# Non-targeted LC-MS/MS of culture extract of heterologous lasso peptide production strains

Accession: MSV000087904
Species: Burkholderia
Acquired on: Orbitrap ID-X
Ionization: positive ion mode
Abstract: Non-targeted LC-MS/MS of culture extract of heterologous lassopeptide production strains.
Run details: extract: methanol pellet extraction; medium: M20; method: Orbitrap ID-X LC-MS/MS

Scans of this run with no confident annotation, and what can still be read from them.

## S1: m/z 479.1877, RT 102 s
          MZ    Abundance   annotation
     84.0444           40
     96.0445           26
     98.0601           39
    126.0550          188   C6H8NO2+
    138.0550          999   C7H8NO2+
    144.0656          167  C6H10NO3+
    168.0657          204  C8H10NO3+
    186.0763          338  C8H12NO4+
    204.0868          405  C8H14NO5+
Identity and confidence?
[M+H-H2O]+ of C19H32N2O13; probably (NAG)(NAM)-None, CC(=O)NC1C(OC2C(CO)OC(O)C(NC(C)=O)C2OC(C)C(=O)O)OC(CO)C(O)C1O or a near isomer. Class: Organooxygen compounds.
Ranked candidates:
  (NAG)(NAM)-None, CC(=O)NC1C(OC2C(CO)OC(O)C(NC(C)=O)C2OC(C)C(=O)O)OC(CO)C(O)C1O as [M+H-H2O]+ (48%)
  (NAG)(anNAM)-None, CC(=O)NC1C(OC2C3COC(O3)C(NC(C)=O)C2OC(C)C(=O)O)OC(CO)C(O)C1O as [M+H]+ (7%)
  beta-MurNAc-(1->4)-GlcpNAc, CC(=O)NC1C(O)OC(CO)C(OC2OC(CO)C(O)C(OC(C)C(=O)O)C2NC(C)=O)C1O as [M+H-H2O]+ (7%)
  CC(=O)NC1C(OC(=O)C(C)OC2C(O)C(CO)OC(O)C2NC(C)=O)OC(CO)C(O)C1O as [M+H-H2O]+ (3%)
  not listed (35%)

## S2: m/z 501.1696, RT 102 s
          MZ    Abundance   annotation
    126.0549           19
    138.0548          102   C7H8NO2+
    208.0580          167 C8H11NNaO4+
    226.0685          719 C8H13NNaO5+
    244.0791          261 C8H15NNaO6+
    298.0897          768 C11H17NNaO7+
    300.1054           23
    309.1062           16
    351.1158           75 C14H20N2NaO7+
    411.1372           70 C16H24N2NaO9+ (loss of C3H6O3)
    429.1479          539 C16H26N2NaO10+ (loss of C3H4O2)
    501.1676          999 C19H30N2NaO12+ precursor
Annotation?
[M+Na]+ of C19H30N2O12, probably (NAG)(anNAM)-None, CC(=O)NC1C(OC2C3COC(O3)C(NC(C)=O)C2OC(C)C(=O)O)OC(CO)C(O)C1O.
Ranked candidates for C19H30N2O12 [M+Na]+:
  (NAG)(anNAM)-None, CC(=O)NC1C(OC2C3COC(O3)C(NC(C)=O)C2OC(C)C(=O)O)OC(CO)C(O)C1O (77%)
  not listed (23%)

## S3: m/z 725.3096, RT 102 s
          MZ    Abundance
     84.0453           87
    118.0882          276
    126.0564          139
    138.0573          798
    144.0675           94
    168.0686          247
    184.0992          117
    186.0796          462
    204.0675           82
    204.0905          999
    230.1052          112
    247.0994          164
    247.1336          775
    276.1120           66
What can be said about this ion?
C29H49N4O17+; most likely C29H48N4O17 as [M+H]+. No structure assigned.

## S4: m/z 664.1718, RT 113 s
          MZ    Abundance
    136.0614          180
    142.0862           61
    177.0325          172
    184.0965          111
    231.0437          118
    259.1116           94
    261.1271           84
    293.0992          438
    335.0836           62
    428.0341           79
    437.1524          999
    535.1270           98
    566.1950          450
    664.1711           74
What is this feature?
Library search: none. Formula: undetermined. Precursor loses H3PO4 to 566.1950. By mass alone: 142.0862 C7H12NO2+.

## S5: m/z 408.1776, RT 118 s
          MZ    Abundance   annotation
     70.0649          999     C4H8N+
     72.0805           51    C4H10N+
     84.0441           43    C4H6NO+
    130.0497           27
    136.0755          327   C8H10NO+
    147.0438           20
    148.0602           50  C5H10NO4+
    233.1288          111 C13H17N2O2+
    245.1134          793 C10H17N2O5+
    261.1235           43 C14H17N2O3+
Annotation?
[M+H]+ of C19H25N3O7; probably Tyr-Pro-Glu, NC(Cc1ccc(O)cc1)C(=O)N1CCCC1C(=O)NC(CCC(=O)O)C(=O)O or a near isomer. Class: Polypeptides.
Ranked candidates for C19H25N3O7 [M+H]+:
  Tyr-Pro-Glu, NC(Cc1ccc(O)cc1)C(=O)N1CCCC1C(=O)NC(CCC(=O)O)C(=O)O (77%)
  not listed (23%)

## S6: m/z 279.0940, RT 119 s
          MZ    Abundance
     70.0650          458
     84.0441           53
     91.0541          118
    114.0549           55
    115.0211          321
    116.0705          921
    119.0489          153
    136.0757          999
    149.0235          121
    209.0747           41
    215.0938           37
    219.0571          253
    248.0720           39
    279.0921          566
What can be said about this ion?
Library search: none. Ranked ion formulas (unconfirmed): C8H15N4O7+ 0.23. By mass alone: 136.0757 C8H10NO+, 116.0705 C5H10NO2+, 114.0549 C5H8NO2+, 91.0541 C7H7+, 84.0441 C4H6NO+, 70.0650 C4H8N+.

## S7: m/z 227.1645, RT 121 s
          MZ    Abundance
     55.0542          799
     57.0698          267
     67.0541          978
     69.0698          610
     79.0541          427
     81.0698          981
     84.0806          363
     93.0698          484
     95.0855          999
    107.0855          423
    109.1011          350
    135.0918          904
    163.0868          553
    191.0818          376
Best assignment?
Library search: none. Formula: undetermined. By mass alone: 109.1011 C8H13+, 107.0855 C8H11+, 95.0855 C7H11+, 93.0698 C7H9+, 81.0698 C6H9+, 79.0541 C6H7+, 69.0698 C5H9+, 67.0541 C5H7+, 57.0698 C4H9+, 55.0542 C4H7+.

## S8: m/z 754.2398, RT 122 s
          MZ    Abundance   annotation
    349.1043          234
    350.1044          219
    367.1149          929
    368.1168          999
    450.1490          266
    451.1531          531
    478.1444          425
    479.1479          825
    496.1559          243
    497.1581          596
    580.1997          224
    607.1962          218 C23H32N6NaO12+
    608.1924          487
    626.2021          374
Annotation?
C30H37N9NaO13+; most likely C30H37N9O13 as [M+Na]+. No structure assigned. This scan alone may not settle the call.
Ranked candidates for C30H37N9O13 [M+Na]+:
  N=c1nc(O)c2c([nH]1)NCC(CNc1ccc(C(=O)NC(CCC(=O)NC(CCC(=O)NC(CCC(=O)O)C(=O)O)C(=O)O)C(=O)O)cc1)N2C=O (34%)
  not listed (66%)

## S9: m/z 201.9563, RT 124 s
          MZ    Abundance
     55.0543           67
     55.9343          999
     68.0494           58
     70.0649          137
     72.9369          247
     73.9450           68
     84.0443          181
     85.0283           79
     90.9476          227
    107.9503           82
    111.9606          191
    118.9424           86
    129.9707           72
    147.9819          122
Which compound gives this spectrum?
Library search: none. Formula: undetermined.

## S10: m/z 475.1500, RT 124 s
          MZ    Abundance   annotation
     76.0215          377    C2H6NS+
     84.0444           43    C4H6NO+
     86.0965           33
    116.0165           60   C4H6NOS+
    122.0600          112    C7H8NO+
    130.0498           59   C5H8NO3+
    144.0113          121  C5H6NO2S+
    150.0551          105   C8H8NO2+
    162.0219          649  C5H8NO3S+
    179.0486          999
    233.0591          268
    245.0594           63
    291.0655           48 C10H15N2O6S+
    308.0912          754 C10H18N3O6S+
Identity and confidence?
Tentative composition C18H27N4O9S+.

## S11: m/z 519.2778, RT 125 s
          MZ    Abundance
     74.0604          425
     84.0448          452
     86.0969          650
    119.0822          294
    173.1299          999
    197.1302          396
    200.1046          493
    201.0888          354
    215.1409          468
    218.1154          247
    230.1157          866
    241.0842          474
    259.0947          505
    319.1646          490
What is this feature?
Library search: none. Formula: undetermined. By mass alone: 86.0969 C5H12N+, 84.0448 C4H6NO+, 74.0604 C3H8NO+.

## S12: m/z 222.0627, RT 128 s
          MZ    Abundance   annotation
     67.0291          156    C3H3N2+
     69.0084           43    C2HN2O+
     80.0243           91    C3H2N3+
    107.0353          238    C4H3N4+
    108.0193           49   C4H2N3O+
    120.0193           78
    128.0455           49 C4H6N3O2+ (loss of C4H2N2O)
    134.0462          208 C5H4N5+ (loss of C3H4O3)
    135.0303          156 C5H3N4O+ (loss of C3H5NO2)
    162.0412          164 C6H4N5O+ (loss of C2H4O2)
    180.0518          999 C6H6N5O2+ (loss of C2H2O)
    181.0359          205 C6H5N4O3+ (loss of C2H3N)
    208.0469          544 C7H6N5O3+ (loss of CH2)
    222.0626          247 C8H8N5O3+ precursor
Best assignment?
[M+H]+ of C8H7N5O3; a weak lead is COC(=O)c1cnc2nc(N)[nH]c(=O)c2n1 or something close to it. Class: Pteridines and derivatives.
Ranked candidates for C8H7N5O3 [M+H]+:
  COC(=O)c1cnc2nc(N)[nH]c(=O)c2n1 (33%)
  not listed (67%)

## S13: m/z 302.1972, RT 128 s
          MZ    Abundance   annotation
     62.0600           47    C2H8NO+
     67.0543           24
     70.0650           31
     81.0698          111      C6H9+
     84.0444           27
     84.0807           70    C5H10N+
    102.0913          999   C5H12NO+
    123.1169          297     C9H15+
    128.1071           42   C7H14NO+
    302.1977           51 C15H28NO5+ precursor
What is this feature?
Tentatively CC1(C)CC(OC(=O)CCC(=O)O)CC(C)(C)N1CCO (C15H27NO5, [M+H]+).
Ranked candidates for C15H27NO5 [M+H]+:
  CC1(C)CC(OC(=O)CCC(=O)O)CC(C)(C)N1CCO (64%)
  CC1(C)CC(O)CC(C)(C)N1CCOC(=O)CCC(=O)O (5%)
  CCON1C(C)(C)CC(OC(=O)CCC(=O)O)CC1(C)C (4%)
  CC(O)N1C(C)(C)CC(OC(=O)CCC(=O)O)CC1(C)C (3%)
  not listed (24%)

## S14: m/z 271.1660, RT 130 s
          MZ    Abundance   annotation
     70.0647          999     C4H8N+
    138.0548           50   C7H8NO2+
    146.0961           36
    148.0756          122   C9H10NO+
    162.0915           90  C10H12NO+
    174.0913           30
    181.0974          322 C9H13N2O2+ (loss of C4H10O2)
    189.1023           53 C11H13N2O+ (loss of C2H10O3)
    190.0864          352 C11H12NO2+ (loss of C2H11NO2)
    208.0973           68 C11H14NO3+ (loss of C2H9NO)
    235.1084          113
    239.1398           40 C12H19N2O3+ (loss of CH4O)
    253.1189           31
    271.1665           88 C13H23N2O4+ precursor
What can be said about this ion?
C13H23N2O4+; most likely C13H22N2O4 as [M+H]+. No structure assigned. This scan alone may not settle the call.

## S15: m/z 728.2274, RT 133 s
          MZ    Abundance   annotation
    148.0638           80
    168.0695          107
    214.0762          106
    241.0880          121
    259.0990          120
    277.1105           75
    295.0601           81
    295.1014          999  C11H19O9+
    313.1127          161
    340.1242          101
    341.1081          350
    343.1223           73
    388.1458           72
    452.1432           86
Annotation?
C30H34N9O13+; most likely C30H33N9O13 as [M+H]+. No structure assigned. Class: Carboxylic acids and derivatives. This scan alone may not settle the call.
Ranked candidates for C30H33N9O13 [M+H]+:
  Nc1nc2ncc(CN(C=O)c3ccc(C(=O)NC(CCC(=O)NC(CCC(=O)NC(CCC(=O)O)C(=O)O)C(=O)O)C(=O)O)cc3)nc2c(=O)[nH]1 (11%)
  not listed (89%)

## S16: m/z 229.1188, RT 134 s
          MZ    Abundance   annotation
     55.0541           37
     56.0494           64     C3H6N+
     70.0650          246     C4H8N+
     72.0806          126    C4H10N+
     84.0806           54    C5H10N+
     86.0598           34
     86.0962           54    C5H12N+
     98.0963          999    C6H12N+
     99.0915           38
    116.0706           55  C5H10NO2+
    125.1073           41   C7H13N2+
    158.1177          107 C8H16NO2+ (loss of C2HNO2)
    185.1287          352 C9H17N2O2+ (loss of CO2)
    229.1189           58 C10H17N2O4+ precursor
Which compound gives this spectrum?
C10H17N2O4+; most likely C10H16N2O4 as [M+H]+. No structure assigned.

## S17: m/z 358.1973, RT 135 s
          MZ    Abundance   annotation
     70.0648          999     C4H8N+
     84.0440           43    C4H6NO+
     86.0961          117    C5H12N+
     98.0596           23
    130.0495           32
    148.0602           37
    183.1492           64 C10H19N2O+
    211.1439           33
    245.1135          561 C10H17N2O5+
Best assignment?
[M+H]+ of C16H27N3O6; a weak lead is Ile-Pro-Glu, CCC(C)C(N)C(=O)N1CCCC1C(=O)NC(CCC(=O)O)C(=O)O or something close to it.
Ranked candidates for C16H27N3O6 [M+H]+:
  Ile-Pro-Glu, CCC(C)C(N)C(=O)N1CCCC1C(=O)NC(CCC(=O)O)C(=O)O (13%)
  Leu-Pro-Glu, CC(C)CC(N)C(=O)N1CCCC1C(=O)NC(CCC(=O)O)C(=O)O (10%)
  not listed (77%)

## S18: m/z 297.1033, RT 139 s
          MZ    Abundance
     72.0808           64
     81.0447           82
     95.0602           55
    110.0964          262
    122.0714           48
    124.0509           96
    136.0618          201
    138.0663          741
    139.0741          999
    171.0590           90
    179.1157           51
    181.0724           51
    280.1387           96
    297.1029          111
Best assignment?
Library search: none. Ranked ion formulas (unconfirmed): C12H17N4O3S+ 0.10. By mass alone: 138.0663 C6H8N3O+, 110.0964 C7H12N+, 95.0602 C5H7N2+, 81.0447 C4H5N2+, 72.0808 C4H10N+.

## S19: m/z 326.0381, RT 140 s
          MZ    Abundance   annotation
     70.0650          542     C4H8N+
     86.0963          151
    213.1240          239
    232.0296          259 C9H6N5OS+ (loss of C2H6O2S)
    233.0376          999
    234.0455          108
    246.0453          444 C10H8N5OS+ (loss of CH4O2S)
    260.0245          200 C10H6N5O2S+ (loss of CH6OS)
    261.0325          549 C10H7N5O2S+•
    279.0261          105
    279.9965          191 C9H6N5O2S2+ (loss of C2H6O)
    295.0184          107 C10H9N5O2S2+•
    308.0280          457 C11H10N5O2S2+ (loss of H2O)
    326.0392          368 C11H12N5O3S2+ precursor
What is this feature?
[M+H]+ of C11H11N5O3S2, probably Urothion, CSc1c(C(O)CO)sc2nc3nc(N)[nH]c(=O)c3nc12.
Ranked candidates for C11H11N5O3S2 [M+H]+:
  Urothion, CSc1c(C(O)CO)sc2nc3nc(N)[nH]c(=O)c3nc12 (76%)
  not listed (24%)

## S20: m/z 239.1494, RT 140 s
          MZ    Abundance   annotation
     55.9344          334
     67.0542           63      C5H7+
     89.0597          999    C4H9O2+
     93.0574           90
     94.0652           68
    133.0757           49
    133.0863          131   C6H13O3+
    140.9876           54
    161.0715           54
    163.0870          266
    171.9221          104
    179.0773           44
    207.0770           91
    207.1126           63
What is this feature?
Tentatively pentaethylene glycol, OCCOCCOCCOCCOCCO (C10H22O6, [M+H]+).
Ranked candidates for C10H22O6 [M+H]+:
  pentaethylene glycol, OCCOCCOCCOCCOCCO (56%)
  not listed (44%)

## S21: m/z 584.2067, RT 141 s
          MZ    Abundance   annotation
    118.0323           38
    147.0583          365 C5H11N2OS+
    149.0743           93 C5H13N2OS+
    177.0325          115
    181.0465           96 C5H13N2OS2+
    231.0434          262
    254.0637           49
    268.0768           39
    288.0660           56
    293.1003           55
    308.0744           39
    325.1000          999
    437.1539           74
    454.1429          171 C15H28N5O7S2+
Best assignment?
Tentative composition C21H38N5O10S2+.

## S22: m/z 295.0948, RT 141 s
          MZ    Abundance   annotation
     69.0696           94
     81.0447           49    C4H5N2+
     84.0443           61    C4H6NO+
     84.0806           26
     86.0962          742
    106.0404           26
    108.0555          222    C5H6N3+
    120.0442          999    C7H6NO+
    122.0711           60
    123.0789           34
    136.0750           38
    148.0622           37
    176.0569          906   C7H6N5O+
    295.0950          157 C14H11N6O2+ precursor
Annotation?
Composition C14H11N6O2+; not identified further. Class: Pteridines and derivatives.
Ranked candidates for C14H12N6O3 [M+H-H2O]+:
  Pteroic acid, Nc1nc(O)c2nc(CNc3ccc(C(=O)O)cc3)cnc2n1 (30%)
  not listed (70%)

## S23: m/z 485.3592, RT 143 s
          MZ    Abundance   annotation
    102.0913          999   C5H12NO+
    123.1167           92     C9H15+
    128.1068           97   C7H14NO+
    130.0492           58   C5H8NO3+
    136.0619          111
    177.0357           69
    182.1012           54  C6H16NO5+
    302.1969          127 C15H28NO5+
    485.3634          141 C26H49N2O6+ precursor
What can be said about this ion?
[M+H]+ of C26H48N2O6, probably CC1(C)CC(OC(=O)CCC(=O)OC2CC(C)(C)N(CCO)C(C)(C)C2)CC(C)(C)N1CCO.
Ranked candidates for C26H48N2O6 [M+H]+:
  CC1(C)CC(OC(=O)CCC(=O)OC2CC(C)(C)N(CCO)C(C)(C)C2)CC(C)(C)N1CCO (70%)
  CCON1C(C)(C)CC(OC(=O)CCC(=O)OC2CC(C)(C)N(OCC)C(C)(C)C2)CC1(C)C (4%)
  not listed (26%)

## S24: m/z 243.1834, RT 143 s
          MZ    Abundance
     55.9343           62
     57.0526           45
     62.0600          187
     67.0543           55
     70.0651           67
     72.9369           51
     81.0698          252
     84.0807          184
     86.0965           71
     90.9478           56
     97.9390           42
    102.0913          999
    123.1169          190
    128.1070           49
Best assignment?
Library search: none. Formula: undetermined. By mass alone: 123.1169 C9H15+, 102.0913 C5H12NO+, 86.0965 C5H12N+, 84.0807 C5H10N+, 81.0698 C6H9+, 70.0651 C4H8N+, 67.0543 C5H7+, 62.0600 C2H8NO+.

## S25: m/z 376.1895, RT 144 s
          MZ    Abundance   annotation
     70.0648          999     C4H8N+
     86.0961           29
    116.0703          174  C5H10NO2+
    125.0708           27
    136.0755          208   C8H10NO+
    153.1021           35
    181.0972           31
    229.1550           52 C11H21N2O3+
    233.1287          390 C13H17N2O2+
    239.1394           55 C12H19N2O3+
    261.1236           69 C14H17N2O3+
    279.1352           32
    312.1935           27
Annotation?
C16H30N3O5S+; most likely C16H29N3O5S as [M+H]+. No structure assigned.

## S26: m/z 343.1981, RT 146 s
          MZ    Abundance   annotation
     70.0650          999     C4H8N+
     72.0806           34
     84.0441           63    C4H6NO+
     84.0806           32
     86.0964          224    C5H12N+
     87.0553           49   C3H7N2O+
    125.0710           72   C6H9N2O+
    150.0550           44   C8H8NO2+
    168.0657           57  C8H10NO3+
    184.1082           79 C8H14N3O2+
    229.1559          195
    239.1399          209 C12H19N2O3+
    267.1354          103
    309.1458          116
Annotation?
[M+H]+ of C15H26N4O5; a weak lead is Asn-Pro-Ile, CCC(C)C(NC(=O)C1CCCN1C(=O)C(N)CC(N)=O)C(=O)O or something close to it.
Ranked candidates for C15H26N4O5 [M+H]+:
  Asn-Pro-Ile, CCC(C)C(NC(=O)C1CCCN1C(=O)C(N)CC(N)=O)C(=O)O (14%)
  Asn-Pro-Leu, CC(C)CC(NC(=O)C1CCCN1C(=O)C(N)CC(N)=O)C(=O)O (8%)
  not listed (78%)

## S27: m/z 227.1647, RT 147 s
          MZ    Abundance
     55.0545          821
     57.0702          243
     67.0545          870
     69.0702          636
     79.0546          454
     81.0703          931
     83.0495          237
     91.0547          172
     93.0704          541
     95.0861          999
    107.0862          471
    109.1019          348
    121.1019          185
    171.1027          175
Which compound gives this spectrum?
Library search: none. Formula: undetermined. Precursor loses C4H8 to 171.1027. By mass alone: 121.1019 C9H13+, 109.1019 C8H13+, 107.0862 C8H11+, 95.0861 C7H11+, 93.0704 C7H9+, 83.0495 C5H7O+, 81.0703 C6H9+, 79.0546 C6H7+, 69.0702 C5H9+, 67.0545 C5H7+, 57.0702 C4H9+, 55.0545 C4H7+.

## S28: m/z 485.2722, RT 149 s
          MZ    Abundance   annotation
     84.0809          120    C5H10N+
     86.0963          170    C5H12N+
    127.0861           73  C6H11N2O+
    141.1027          278  C7H13N2O+
    155.0808           57 C7H11N2O2+
    169.0975          344 C8H13N2O2+
    198.1251           65
    226.1196          999
    239.7641           57
    268.1673           73
    311.2089          427
    339.2039          450
    410.2426          152
    485.2739           84 C21H37N6O7+ precursor
What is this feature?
Tentative composition C21H37N6O7+. This ion alone may not settle the call.

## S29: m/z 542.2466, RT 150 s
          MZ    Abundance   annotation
     72.0805          999    C4H10N+
     74.0597          354    C3H8NO+
    128.1065           73   C7H14NO+
    173.1284          307 C8H17N2O2+
    181.0972          199 C9H13N2O2+
    183.1126           68 C9H15N2O2+
    201.1233          298 C9H17N2O3+
    209.0921          186 C10H13N2O3+
    217.0823          113 C8H13N2O5+
    235.0926          982 C8H15N2O6+
    280.1661           69 C14H22N3O3+
    334.1612           92 C13H24N3O7+
    391.1984           67 C19H27N4O5+
    409.2092          147
Which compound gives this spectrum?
C23H36N5O10+; most likely C23H35N5O10 as [M+H]+. No structure assigned. This scan alone may not settle the call.
